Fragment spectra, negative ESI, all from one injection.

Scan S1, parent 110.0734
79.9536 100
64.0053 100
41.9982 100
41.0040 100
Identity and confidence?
Tentative composition C5H8N3-. Some main peaks are unassigned, so the spectrum may be mixed.

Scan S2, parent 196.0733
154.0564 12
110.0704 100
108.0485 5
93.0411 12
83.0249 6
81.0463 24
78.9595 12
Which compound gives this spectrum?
[M-H]- of C8H11N3O3; best candidate, uncertain: N-Acetylhistidine, CC(=O)NC(Cc1cnc[nH]1)C(=O)O.

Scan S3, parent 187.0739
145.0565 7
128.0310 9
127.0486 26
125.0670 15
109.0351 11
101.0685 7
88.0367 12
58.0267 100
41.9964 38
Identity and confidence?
Likely formula C7H12N2O4 ([M-H]-, ion C7H11N2O4-). Some main peaks are unassigned, so the spectrum may be mixed.
